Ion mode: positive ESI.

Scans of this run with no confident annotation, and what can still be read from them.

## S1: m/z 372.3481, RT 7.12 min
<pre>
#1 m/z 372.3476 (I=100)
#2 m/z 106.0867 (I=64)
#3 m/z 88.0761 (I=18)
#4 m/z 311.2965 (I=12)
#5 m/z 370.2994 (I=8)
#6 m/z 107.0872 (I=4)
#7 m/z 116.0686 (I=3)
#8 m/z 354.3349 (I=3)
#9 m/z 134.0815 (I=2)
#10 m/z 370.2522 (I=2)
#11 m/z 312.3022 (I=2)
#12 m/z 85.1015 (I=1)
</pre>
Likely N,N-bis(2-hydroxyethyl)octadecanamide, CCCCCCCCCCCCCCCCCC(=O)N(CCO)CCO or a close isomer (C22H45NO3, [M+H]+). (p = 0.75).
Candidates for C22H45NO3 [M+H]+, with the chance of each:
N,N-bis(2-hydroxyethyl)octadecanamide, CCCCCCCCCCCCCCCCCC(=O)N(CCO)CCO, p=75%
something else, p=25%
Peak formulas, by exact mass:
88.0761: C4H10NO+
106.0867: C4H12NO2+
311.2965: C20H39O2+
372.3476: precursor

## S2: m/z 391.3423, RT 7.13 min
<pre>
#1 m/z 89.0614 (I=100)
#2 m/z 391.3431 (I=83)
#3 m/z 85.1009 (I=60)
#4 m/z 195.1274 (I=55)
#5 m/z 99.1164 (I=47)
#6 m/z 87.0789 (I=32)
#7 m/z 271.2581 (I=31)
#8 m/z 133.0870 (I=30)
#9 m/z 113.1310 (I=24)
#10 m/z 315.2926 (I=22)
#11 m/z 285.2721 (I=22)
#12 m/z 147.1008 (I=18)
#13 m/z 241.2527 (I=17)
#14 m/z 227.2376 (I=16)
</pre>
Likely formula C22H46O5 ([M+H]+, ion C22H47O5+).

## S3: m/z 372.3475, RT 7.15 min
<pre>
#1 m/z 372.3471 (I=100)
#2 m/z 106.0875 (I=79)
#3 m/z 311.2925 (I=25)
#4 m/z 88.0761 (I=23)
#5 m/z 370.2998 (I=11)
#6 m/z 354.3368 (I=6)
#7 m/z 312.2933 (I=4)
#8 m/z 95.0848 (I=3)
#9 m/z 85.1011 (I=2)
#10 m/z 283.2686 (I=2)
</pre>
Composition C22H46NO3+; not identified further. A better scan would help confirm this.

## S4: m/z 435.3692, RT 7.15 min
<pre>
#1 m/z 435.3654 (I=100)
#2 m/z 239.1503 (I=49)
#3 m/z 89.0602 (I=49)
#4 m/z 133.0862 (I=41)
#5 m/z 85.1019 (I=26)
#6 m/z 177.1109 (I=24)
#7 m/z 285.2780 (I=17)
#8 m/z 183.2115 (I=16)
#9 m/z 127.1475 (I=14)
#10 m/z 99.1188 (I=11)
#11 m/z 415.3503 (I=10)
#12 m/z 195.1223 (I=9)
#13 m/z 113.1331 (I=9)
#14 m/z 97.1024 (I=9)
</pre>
Candidate ion formulas, none certain: C24H51O6+ (score 0.64, explains 59%). If right, neutral C24H50O6, [M+H]+. Under C24H51O6+: fragments: 285.2780 C18H37O2+, 239.1503 C10H23O6+, 195.1223 C8H19O5+, 183.2115 C13H27+, 127.1475 C9H19+, 113.1331 C8H17+, 85.1019 C6H13+.

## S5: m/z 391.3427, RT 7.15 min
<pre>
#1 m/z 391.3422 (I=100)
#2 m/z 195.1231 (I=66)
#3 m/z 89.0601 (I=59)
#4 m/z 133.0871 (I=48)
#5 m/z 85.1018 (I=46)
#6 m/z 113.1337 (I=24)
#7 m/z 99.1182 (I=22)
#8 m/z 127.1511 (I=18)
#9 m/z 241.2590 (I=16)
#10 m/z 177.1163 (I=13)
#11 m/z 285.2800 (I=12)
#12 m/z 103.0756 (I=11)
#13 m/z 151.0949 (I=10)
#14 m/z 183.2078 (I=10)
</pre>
Likely formula C22H46O5 ([M+H]+, ion C22H47O5+). A better scan would help confirm this. (p = 0.76).
Candidates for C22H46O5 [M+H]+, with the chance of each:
2-[2-[2-(2-tetradecoxyethoxy)ethoxy]ethoxy]ethanol, CCCCCCCCCCCCCCOCCOCCOCCOCCO, p=30%
1-[2-[2-[2-(2-hexoxyethoxy)ethoxy]ethoxy]ethoxy]octane, CCCCCCCCOCCOCCOCCOCCOCCCCCC, p=6%
2-[2-[2-(2-tetradecan-6-yloxyethoxy)ethoxy]ethoxy]ethanol, CCCCCCCCC(CCCCC)OCCOCCOCCOCCO, p=5%
1-[2-[2-[2-(2-heptoxyethoxy)ethoxy]ethoxy]ethoxy]heptane, CCCCCCCOCCOCCOCCOCCOCCCCCCC, p=4%
3-[2-[2-(2-tridecoxyethoxy)ethoxy]ethoxy]propan-1-ol, CCCCCCCCCCCCCOCCOCCOCCOCCCO, p=4%
something else, p=51%
Peak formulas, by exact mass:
85.1018: C6H13+
103.0756: C5H11O2+
195.1231: C8H19O5+
285.2800: C18H37O2+
391.3422: precursor

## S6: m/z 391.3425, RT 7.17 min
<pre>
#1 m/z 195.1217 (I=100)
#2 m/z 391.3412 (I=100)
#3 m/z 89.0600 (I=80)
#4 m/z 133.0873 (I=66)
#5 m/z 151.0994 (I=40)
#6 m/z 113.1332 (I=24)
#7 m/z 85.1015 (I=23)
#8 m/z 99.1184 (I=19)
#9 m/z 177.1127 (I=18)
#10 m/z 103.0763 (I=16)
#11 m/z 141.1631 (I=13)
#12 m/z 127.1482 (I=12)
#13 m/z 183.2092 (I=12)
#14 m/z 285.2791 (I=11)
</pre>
Tentative composition C22H47O5+. A better scan would help confirm this.

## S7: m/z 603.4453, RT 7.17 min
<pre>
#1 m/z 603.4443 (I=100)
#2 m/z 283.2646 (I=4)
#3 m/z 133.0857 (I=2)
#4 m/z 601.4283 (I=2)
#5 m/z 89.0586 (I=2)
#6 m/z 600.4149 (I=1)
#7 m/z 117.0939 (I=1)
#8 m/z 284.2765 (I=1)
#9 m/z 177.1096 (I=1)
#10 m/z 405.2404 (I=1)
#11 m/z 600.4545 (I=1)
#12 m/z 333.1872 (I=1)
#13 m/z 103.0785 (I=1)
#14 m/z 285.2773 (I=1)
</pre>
Tentative composition C31H64NaO9+. This ion alone may not settle the call.

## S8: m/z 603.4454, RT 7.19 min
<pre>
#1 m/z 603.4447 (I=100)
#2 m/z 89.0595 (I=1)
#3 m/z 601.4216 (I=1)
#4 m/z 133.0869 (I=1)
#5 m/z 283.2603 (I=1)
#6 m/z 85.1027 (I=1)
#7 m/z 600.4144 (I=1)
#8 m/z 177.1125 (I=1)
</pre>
Tentative composition C31H64NaO9+. This ion alone may not settle the call.

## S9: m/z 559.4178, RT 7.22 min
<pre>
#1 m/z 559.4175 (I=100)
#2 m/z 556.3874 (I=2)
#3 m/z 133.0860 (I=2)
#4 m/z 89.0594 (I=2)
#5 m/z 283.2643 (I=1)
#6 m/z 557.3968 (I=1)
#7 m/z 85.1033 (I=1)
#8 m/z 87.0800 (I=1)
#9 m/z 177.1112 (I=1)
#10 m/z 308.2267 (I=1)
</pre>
Likely formula C29H60O8 ([M+Na]+, ion C29H60NaO8+). A better scan would help confirm this. (p = 0.71).
Candidates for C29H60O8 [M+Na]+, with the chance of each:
CCCCCCCCCCCCCCCOCCOCCOCCOCCOCCOCCOCCO, p=8%
CCCCCCCCCCCCOCCOCCOCCOCCOCCCCCOCCOCCO, p=6%
something else, p=86%
Peak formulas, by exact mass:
87.0800: C5H11O+
283.2643: C18H35O2+
559.4175: precursor

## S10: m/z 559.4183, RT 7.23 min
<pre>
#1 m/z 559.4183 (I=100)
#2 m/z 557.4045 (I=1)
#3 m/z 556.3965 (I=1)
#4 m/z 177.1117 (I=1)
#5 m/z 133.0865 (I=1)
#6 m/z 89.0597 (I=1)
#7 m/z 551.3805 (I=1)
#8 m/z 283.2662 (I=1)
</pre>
Tentative composition C29H60NaO8+. A better scan would help confirm this.

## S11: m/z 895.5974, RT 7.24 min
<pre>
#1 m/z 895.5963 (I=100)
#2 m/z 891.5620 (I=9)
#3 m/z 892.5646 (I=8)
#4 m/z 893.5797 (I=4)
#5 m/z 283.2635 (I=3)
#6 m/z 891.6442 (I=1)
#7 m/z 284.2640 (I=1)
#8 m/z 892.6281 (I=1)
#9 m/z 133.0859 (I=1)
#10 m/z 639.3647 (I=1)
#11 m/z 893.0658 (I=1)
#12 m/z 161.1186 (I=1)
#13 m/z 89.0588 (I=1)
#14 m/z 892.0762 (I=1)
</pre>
Tentative composition C44H88NaO16+. This ion alone may not settle the call.

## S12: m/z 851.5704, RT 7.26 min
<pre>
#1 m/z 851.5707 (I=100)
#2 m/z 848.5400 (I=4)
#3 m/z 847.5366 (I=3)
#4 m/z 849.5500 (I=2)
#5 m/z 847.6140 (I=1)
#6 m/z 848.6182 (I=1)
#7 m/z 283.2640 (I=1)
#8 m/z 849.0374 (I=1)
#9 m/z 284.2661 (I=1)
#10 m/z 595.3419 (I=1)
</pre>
Tentative composition C42H84NaO15+. This ion alone may not settle the call.

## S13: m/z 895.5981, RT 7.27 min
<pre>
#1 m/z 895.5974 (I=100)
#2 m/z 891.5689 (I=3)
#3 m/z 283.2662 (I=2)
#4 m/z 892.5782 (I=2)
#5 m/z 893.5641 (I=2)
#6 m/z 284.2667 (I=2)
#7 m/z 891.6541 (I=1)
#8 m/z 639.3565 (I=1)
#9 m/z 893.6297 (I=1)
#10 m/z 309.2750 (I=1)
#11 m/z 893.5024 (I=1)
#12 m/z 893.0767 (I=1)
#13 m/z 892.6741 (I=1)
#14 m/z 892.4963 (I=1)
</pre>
Tentative composition C44H88NaO16+. This ion alone may not settle the call.

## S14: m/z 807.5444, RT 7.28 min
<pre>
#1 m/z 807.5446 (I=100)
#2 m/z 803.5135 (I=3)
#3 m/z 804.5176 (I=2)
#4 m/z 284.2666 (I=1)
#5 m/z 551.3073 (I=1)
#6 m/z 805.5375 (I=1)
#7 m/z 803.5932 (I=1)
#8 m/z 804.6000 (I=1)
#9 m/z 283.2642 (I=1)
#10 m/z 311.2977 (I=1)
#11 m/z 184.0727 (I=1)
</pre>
Tentative composition C40H80NaO14+. This ion alone may not settle the call.

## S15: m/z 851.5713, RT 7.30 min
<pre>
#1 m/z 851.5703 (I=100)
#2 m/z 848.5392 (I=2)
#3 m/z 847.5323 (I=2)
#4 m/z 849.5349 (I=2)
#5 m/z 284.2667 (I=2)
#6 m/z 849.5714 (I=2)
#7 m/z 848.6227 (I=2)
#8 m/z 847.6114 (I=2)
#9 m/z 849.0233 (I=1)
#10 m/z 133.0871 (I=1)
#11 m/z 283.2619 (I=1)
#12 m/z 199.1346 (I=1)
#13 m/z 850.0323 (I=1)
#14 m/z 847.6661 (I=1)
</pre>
Tentative composition C42H84NaO15+. This ion alone may not settle the call.
